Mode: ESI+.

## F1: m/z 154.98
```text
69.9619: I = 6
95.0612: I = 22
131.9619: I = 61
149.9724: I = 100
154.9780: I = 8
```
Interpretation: Reads as inorganic or metal-containing ion. RT 11.0 min.

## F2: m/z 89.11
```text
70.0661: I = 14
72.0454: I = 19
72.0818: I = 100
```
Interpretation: By mass alone: 72.0818 C4H10N+. RT 11.0 min.

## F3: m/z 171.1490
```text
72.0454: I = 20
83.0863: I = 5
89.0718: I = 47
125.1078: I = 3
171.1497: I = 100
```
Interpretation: By mass alone: 125.1078 C7H13N2+, 89.0718 C3H9N2O+, 83.0863 C6H11+, 72.0454 C3H6NO+. RT 11.1 min.

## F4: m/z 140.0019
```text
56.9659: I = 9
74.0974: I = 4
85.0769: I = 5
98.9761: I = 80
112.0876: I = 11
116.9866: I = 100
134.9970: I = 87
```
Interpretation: Reads as inorganic or metal-containing ion. RT 11.2 min.

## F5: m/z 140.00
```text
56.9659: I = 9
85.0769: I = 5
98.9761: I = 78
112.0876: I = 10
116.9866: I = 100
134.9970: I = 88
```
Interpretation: Reads as inorganic or metal-containing ion. RT 11.4 min.

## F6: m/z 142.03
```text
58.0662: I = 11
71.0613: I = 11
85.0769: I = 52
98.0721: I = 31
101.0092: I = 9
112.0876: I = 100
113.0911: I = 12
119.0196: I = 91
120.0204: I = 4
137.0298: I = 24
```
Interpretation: Unassigned. RT 11.4 min.

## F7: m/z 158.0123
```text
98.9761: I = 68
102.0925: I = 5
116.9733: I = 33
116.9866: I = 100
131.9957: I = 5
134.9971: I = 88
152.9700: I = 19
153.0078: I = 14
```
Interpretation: Reads as inorganic or metal-containing ion. RT 11.4 min.

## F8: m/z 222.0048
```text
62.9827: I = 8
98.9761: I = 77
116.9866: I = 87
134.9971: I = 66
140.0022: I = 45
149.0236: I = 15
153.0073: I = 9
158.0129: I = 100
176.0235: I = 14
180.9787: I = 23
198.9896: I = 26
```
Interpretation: Likely calcium adduct ion: CaC6H9NO4Na+. RT 11.5 min.

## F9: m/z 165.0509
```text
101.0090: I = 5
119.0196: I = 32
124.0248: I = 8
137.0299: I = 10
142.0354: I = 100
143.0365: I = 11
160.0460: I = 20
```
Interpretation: Likely magnesium adduct ion: MgC6H9N2O2+. RT 11.5 min.

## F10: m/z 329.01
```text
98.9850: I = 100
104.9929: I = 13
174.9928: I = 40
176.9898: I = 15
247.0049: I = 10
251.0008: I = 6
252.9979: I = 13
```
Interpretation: No confident match or formula. RT 11.6 min.

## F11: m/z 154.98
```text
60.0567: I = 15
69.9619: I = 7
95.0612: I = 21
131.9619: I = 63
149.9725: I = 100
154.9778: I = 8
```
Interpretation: Reads as inorganic or metal-containing ion. RT 11.6 min.

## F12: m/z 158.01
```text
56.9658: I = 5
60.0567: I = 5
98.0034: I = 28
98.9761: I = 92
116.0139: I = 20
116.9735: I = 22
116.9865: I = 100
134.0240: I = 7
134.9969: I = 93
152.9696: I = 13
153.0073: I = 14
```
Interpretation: Reads as inorganic or metal-containing ion. RT 11.6 min.

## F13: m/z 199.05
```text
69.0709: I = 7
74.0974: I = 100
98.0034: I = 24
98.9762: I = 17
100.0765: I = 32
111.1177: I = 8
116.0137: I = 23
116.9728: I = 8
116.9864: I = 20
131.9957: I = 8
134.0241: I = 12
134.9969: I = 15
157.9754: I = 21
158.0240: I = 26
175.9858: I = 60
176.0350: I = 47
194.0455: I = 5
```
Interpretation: Likely calcium adduct ion: CaC5H11N4O2+. RT 11.7 min.

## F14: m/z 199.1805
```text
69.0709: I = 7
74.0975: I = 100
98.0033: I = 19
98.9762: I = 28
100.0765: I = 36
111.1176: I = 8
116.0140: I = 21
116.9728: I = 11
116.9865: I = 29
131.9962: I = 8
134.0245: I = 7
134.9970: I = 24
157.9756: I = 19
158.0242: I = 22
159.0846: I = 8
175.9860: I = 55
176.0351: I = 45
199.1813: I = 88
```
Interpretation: By mass alone: 111.1176 C8H15+, 100.0765 C5H10NO+. RT 11.7 min.

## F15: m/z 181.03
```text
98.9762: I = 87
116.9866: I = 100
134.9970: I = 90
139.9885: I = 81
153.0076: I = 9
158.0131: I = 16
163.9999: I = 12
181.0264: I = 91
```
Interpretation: Likely calcium adduct ion: CaC9H10Na+. This scan alone may not settle the call. RT 11.8 min.

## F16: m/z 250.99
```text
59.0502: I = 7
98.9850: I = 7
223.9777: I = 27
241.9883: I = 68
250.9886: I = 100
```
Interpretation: Reads as inorganic or metal-containing ion. RT 11.8 min.

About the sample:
Instrument: Q Exactive
Preparation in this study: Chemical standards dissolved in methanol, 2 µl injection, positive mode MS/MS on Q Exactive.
Sample: material: chemical standards of root exudate compounds; method: positive mode MS/MS, Q Exactive, 2 µl injection; extract: methanol; run type: standard
Data set: Library of exudate compounds
